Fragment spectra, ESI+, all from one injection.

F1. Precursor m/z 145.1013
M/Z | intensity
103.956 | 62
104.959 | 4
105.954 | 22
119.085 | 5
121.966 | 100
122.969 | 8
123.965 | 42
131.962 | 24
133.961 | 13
Best ion formula, uncertain: C11H13+. May be an in-source fragment. Much of the strong signal is not assigned to this ion. Eluted at 9.5 min.

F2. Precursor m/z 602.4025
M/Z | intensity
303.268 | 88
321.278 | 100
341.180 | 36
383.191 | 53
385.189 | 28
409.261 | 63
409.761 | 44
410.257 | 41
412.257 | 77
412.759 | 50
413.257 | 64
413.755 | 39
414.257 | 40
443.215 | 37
Formula: undetermined. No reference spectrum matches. Eluted at 9.6 min.

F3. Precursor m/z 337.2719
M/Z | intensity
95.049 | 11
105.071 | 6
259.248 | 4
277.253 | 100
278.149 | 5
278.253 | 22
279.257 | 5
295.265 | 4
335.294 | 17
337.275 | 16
Best ion formula, uncertain: C19H38NaO3+. This scan alone may not settle the call. Eluted at 9.6 min.
Chance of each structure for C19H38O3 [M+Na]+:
  methyl 10-hydroxyoctadecanoate, CCCCCCCCC(O)CCCCCCCCC(=O)OC 0.17
  methyl (9R)-9-hydroxyoctadecanoate, CCCCCCCCCC(O)CCCCCCCC(=O)OC 0.08
  methyl 13-hydroxyoctadecanoate, CCCCCC(O)CCCCCCCCCCCC(=O)OC 0.05
  Methyl 12-hydroxyoctadecanoate, CCCCCCC(O)CCCCCCCCCCC(=O)OC 0.05
  not listed 0.65
Fragment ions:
  m/z 95.049 C6H7O+
  m/z 277.253 C19H33O+ (H5NaO2 lost)

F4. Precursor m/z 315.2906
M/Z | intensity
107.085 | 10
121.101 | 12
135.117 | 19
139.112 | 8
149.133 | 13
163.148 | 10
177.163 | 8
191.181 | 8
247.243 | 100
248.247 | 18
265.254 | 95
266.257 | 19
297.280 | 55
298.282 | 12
[M+H]+ of C19H38O3; a weak lead is methyl 11-hydroxyoctadecanoate, CCCCCCCC(O)CCCCCCCCCC(=O)OC or something close to it. Likely class: Fatty Acyls. Eluted at 9.5 min.
Chance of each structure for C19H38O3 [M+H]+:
  methyl 10-hydroxyoctadecanoate, CCCCCCCCC(O)CCCCCCCCC(=O)OC 0.15
  methyl 11-hydroxyoctadecanoate, CCCCCCCC(O)CCCCCCCCCC(=O)OC 0.11
  Methyl 12-hydroxyoctadecanoate, CCCCCCC(O)CCCCCCCCCCC(=O)OC 0.09
  methyl 13-hydroxyoctadecanoate, CCCCCC(O)CCCCCCCCCCCC(=O)OC 0.09
  methyl (9R)-9-hydroxyoctadecanoate, CCCCCCCCCC(O)CCCCCCCC(=O)OC 0.09
  not listed 0.47
Fragment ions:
  m/z 107.085 C8H11+
  m/z 121.101 C9H13+
  m/z 135.117 C10H15+
  m/z 139.112 C9H15O+
  m/z 149.133 C11H17+
  m/z 163.148 C12H19+
  m/z 247.243 C18H31+ (CH8O3 lost)
  m/z 265.254 C18H33O+ (CH6O2 lost)
  m/z 297.280 C19H37O2+ (H2O lost)

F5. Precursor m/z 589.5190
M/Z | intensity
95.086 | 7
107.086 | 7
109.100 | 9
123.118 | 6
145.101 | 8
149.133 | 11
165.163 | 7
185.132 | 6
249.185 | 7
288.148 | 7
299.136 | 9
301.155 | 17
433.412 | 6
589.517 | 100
Best ion formula, uncertain: C38H69O4+. Eluted at 10.9 min.
Fragment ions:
  m/z 95.086 C7H11+
  m/z 107.086 C8H11+
  m/z 109.100 C8H13+
  m/z 145.101 C11H13+
  m/z 149.133 C11H17+
  m/z 165.163 C12H21+
  m/z 185.132 C14H17+
  m/z 249.185 C16H25O2+
  m/z 589.517 C38H69O4+ precursor

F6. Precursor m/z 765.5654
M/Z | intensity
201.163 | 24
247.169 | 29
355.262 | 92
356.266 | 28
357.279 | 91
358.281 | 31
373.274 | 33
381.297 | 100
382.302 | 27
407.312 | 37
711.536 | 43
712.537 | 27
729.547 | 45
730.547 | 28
Best ion formula, uncertain: C48H77O7+. This ion alone may not settle the call. Eluted at 9.7 min.
Fragment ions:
  m/z 201.163 C15H21+
  m/z 247.169 C16H23O2+
  m/z 355.262 C24H35O2+
  m/z 357.279 C24H37O2+
  m/z 373.274 C24H37O3+
  m/z 711.536 C48H71O4+ (3 H2O lost)
  m/z 729.547 C48H73O5+ (2 H2O lost)

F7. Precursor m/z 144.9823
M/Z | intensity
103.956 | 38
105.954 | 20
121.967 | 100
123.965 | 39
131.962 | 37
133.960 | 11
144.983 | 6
Reads as inorganic or metal-containing ion. Eluted at 10.9 min.

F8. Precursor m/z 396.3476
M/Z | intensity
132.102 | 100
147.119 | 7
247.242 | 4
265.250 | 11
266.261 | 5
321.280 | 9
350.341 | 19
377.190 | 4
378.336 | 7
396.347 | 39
A weak lead: FA 18:1 amide of leucine, C24H45NO3, [M+H]+. Eluted at 10.1 min.
Fragment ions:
  m/z 132.102 C6H14NO2+
  m/z 247.242 C18H31+
  m/z 321.280 C21H37O2+ (C3H9NO lost)
  m/z 350.341 C23H44NO+ (CH2O2 lost)
  m/z 378.336 C24H44NO2+ (H2O lost)
  m/z 396.347 C24H46NO3+ precursor

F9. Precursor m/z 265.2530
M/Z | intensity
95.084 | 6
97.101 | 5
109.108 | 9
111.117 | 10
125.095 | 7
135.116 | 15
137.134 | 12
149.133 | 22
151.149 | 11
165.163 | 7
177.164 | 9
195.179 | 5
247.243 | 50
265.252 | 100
Ion C18H33O+, likely [M+H]+ of C18H32O; structure open. Eluted at 10.1 min.
Fragment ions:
  m/z 95.084 C7H11+
  m/z 97.101 C7H13+
  m/z 111.117 C8H15+
  m/z 135.116 C10H15+
  m/z 149.133 C11H17+
  m/z 165.163 C12H21+
  m/z 177.164 C13H21+ (C5H12O lost)
  m/z 247.243 C18H31+ (H2O lost)
  m/z 265.252 C18H33O+ precursor

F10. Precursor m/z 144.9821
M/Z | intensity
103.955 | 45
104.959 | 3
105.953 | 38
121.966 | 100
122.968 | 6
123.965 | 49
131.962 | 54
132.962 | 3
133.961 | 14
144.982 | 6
Reads as inorganic or metal-containing ion. Eluted at 10.3 min.

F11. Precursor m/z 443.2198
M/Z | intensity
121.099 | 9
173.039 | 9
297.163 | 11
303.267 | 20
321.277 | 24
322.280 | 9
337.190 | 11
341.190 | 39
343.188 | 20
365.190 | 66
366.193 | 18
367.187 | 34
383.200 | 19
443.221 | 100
Neutral losses: C2H4O2 to 383.200. Formula: undetermined. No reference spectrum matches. Eluted at 9.6 min.

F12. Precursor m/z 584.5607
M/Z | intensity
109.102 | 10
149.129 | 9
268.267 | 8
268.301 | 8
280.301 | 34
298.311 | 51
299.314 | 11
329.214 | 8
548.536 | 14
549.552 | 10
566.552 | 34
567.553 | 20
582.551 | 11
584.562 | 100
Ion formula C36H74NO4+; adduct and structure open. This scan alone may not settle the call. Eluted at 10.1 min.

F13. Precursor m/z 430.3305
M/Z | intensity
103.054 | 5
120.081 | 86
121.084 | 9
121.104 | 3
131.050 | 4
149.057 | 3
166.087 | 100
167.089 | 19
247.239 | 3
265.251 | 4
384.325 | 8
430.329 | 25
A weak lead: FA 18:1 amide of phenylalanine, C27H43NO3, [M+H]+. Eluted at 10.0 min.
Fragment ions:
  m/z 103.054 C8H7+
  m/z 120.081 C8H10N+
  m/z 166.087 C9H12NO2+
  m/z 384.325 C26H42NO+ (CH2O2 lost)
  m/z 430.329 C27H44NO3+ precursor

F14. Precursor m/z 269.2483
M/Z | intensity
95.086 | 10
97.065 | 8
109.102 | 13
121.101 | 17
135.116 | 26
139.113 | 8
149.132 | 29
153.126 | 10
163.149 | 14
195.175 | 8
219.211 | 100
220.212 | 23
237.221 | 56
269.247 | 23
Ion formula C17H33O2+; adduct and structure open. Likely class: Fatty Acyls. Eluted at 10.7 min.
Fragment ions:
  m/z 95.086 C7H11+
  m/z 97.065 C6H9O+
  m/z 109.102 C8H13+
  m/z 121.101 C9H13+
  m/z 135.116 C10H15+
  m/z 139.113 C9H15O+
  m/z 153.126 C10H17O+
  m/z 195.175 C13H23O+ (C4H10O lost)
  m/z 219.211 C16H27+ (CH6O2 lost)
  m/z 237.221 C16H29O+ (CH4O lost)
  m/z 269.247 C17H33O2+ precursor

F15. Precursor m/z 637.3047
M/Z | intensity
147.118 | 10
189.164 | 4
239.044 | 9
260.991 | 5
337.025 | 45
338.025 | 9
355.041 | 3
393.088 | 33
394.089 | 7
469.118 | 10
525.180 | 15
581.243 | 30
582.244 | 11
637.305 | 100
Best ion formula, uncertain: C33H51O8P2+. Eluted at 9.8 min.
Chance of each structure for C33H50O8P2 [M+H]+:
  CC(C)(C)c1ccc(OP2(=O)OCC3(CO2)COP(=O)(Oc2ccc(C(C)(C)C)cc2C(C)(C)C)OC3)c(C(C)(C)C)c1 0.47
  not listed 0.53
Fragment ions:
  m/z 189.164 C14H21+
  m/z 239.044 C4H17O7P2+
  m/z 260.991 C5H11O8P2+
  m/z 338.025 C18H12O3P2+•
  m/z 393.088 C15H23O8P2+
  m/z 469.118 C21H27O8P2+
  m/z 525.180 C25H35O8P2+
  m/z 581.243 C29H43O8P2+ (C4H8 lost)
  m/z 637.305 C33H51O8P2+ precursor

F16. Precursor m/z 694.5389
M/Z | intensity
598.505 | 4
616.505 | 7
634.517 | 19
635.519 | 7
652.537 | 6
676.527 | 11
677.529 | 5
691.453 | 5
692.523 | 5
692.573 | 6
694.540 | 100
Reads as inorganic or metal-containing ion. Eluted at 10.9 min.

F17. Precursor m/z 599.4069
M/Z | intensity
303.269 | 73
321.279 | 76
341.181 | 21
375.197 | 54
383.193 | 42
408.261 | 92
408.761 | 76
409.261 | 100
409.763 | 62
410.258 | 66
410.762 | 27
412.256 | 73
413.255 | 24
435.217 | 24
Formula: undetermined. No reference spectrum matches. Eluted at 9.6 min.

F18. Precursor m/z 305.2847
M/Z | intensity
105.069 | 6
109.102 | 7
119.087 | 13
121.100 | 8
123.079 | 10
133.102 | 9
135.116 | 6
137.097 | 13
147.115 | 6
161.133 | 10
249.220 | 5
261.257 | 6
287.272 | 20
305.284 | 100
Ion formula C21H37O+; adduct and structure open. May be an in-source fragment. Eluted at 10.2 min.

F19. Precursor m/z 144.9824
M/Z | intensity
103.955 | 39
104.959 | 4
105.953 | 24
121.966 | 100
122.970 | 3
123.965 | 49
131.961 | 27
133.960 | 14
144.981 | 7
Reads as inorganic or metal-containing ion. Eluted at 10.2 min.

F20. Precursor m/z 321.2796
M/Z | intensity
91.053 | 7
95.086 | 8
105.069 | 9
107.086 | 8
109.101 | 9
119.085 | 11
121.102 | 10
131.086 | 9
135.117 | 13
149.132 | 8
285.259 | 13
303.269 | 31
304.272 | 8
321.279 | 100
A weak lead: FA 21:3, C21H36O2, [M+H]+. Eluted at 9.6 min.
Fragment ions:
  m/z 95.086 C7H11+
  m/z 105.069 C8H9+
  m/z 107.086 C8H11+
  m/z 109.101 C8H13+
  m/z 119.085 C9H11+
  m/z 121.102 C9H13+
  m/z 131.086 C10H11+
  m/z 135.117 C10H15+
  m/z 149.132 C11H17+
  m/z 303.269 C21H35O+ (H2O lost)
  m/z 321.279 C21H37O2+ precursor

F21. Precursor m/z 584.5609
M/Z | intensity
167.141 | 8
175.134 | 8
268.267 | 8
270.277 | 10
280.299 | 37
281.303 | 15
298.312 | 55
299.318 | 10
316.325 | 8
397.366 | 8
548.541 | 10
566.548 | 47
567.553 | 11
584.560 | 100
Ion formula C36H74NO4+; adduct and structure open. This scan alone may not settle the call. Eluted at 10.0 min.

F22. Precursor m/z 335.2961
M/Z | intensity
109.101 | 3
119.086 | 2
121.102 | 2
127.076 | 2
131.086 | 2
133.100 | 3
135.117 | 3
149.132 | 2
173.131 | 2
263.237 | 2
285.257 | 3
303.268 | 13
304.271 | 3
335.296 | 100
A weak lead: FA 21:3 methyl ester, C22H38O2, [M+H]+. Eluted at 9.5 min.
Fragment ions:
  m/z 109.101 C8H13+
  m/z 119.086 C9H11+
  m/z 127.076 C7H11O2+
  m/z 131.086 C10H11+
  m/z 133.100 C10H13+
  m/z 135.117 C10H15+
  m/z 149.132 C11H17+
  m/z 263.237 C18H31O+ (C4H8O lost)
  m/z 285.257 C21H33+ (CH6O2 lost)
  m/z 303.268 C21H35O+ (CH4O lost)
  m/z 335.296 C22H39O2+ precursor

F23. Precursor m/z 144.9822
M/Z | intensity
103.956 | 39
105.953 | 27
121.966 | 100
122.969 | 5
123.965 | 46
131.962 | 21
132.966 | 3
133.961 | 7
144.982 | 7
Reads as inorganic or metal-containing ion. Eluted at 10.9 min.

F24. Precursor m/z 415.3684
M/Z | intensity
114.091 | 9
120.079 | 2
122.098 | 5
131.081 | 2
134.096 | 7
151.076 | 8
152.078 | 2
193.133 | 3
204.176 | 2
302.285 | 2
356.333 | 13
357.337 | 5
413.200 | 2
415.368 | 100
Best ion formula, uncertain: C27H47N2O+. Eluted at 10.5 min.
Fragment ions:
  m/z 114.091 C6H12NO+
  m/z 134.096 C9H12N+
  m/z 193.133 C11H17N2O+
  m/z 302.285 C21H36N+
  m/z 356.333 C25H42N+ (C2H5NO lost)
  m/z 415.368 C27H47N2O+ precursor

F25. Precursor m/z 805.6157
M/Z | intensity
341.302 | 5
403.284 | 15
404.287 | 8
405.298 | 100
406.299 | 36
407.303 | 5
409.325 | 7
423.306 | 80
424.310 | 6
Best ion formula, uncertain: C46H86NaO9+. This ion alone may not settle the call. Eluted at 10.5 min.
Fragment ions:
  m/z 403.284 C25H39O4+

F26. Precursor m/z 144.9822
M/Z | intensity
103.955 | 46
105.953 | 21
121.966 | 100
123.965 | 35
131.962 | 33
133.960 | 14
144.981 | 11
Reads as inorganic or metal-containing ion. Eluted at 10.4 min.

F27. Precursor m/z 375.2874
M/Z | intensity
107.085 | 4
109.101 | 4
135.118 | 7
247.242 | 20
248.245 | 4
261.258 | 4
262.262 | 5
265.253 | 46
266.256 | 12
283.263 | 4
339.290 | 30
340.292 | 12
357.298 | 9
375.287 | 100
Fragments with one fitting formula: 109.101 C8H13+, 107.085 C8H11+. Formula: undetermined. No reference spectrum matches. Eluted at 9.5 min.

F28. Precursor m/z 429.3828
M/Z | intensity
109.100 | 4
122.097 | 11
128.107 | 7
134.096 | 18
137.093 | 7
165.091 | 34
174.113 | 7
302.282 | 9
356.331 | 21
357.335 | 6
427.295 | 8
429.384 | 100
Best ion formula, uncertain: C28H49N2O+. This scan alone may not settle the call. Eluted at 10.8 min.

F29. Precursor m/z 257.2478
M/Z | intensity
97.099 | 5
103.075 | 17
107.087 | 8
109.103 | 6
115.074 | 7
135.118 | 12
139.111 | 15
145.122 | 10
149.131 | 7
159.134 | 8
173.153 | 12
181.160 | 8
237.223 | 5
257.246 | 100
Ion C16H33O2+, likely [M+H]+ of C16H32O2; structure open. Eluted at 9.9 min.
Fragment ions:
  m/z 103.075 C5H11O2+
  m/z 115.074 C6H11O2+
  m/z 135.118 C10H15+
  m/z 139.111 C9H15O+
  m/z 145.122 C8H17O2+
  m/z 173.153 C10H21O2+ (C6H12 lost)
  m/z 257.246 C16H33O2+ precursor

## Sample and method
Species: Homo sapiens
Instrument: maXis
Study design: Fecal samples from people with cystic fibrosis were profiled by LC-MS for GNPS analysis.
Material: feces
Clinical group: cystic fibrosis
Study: CF Fecal study
Accession: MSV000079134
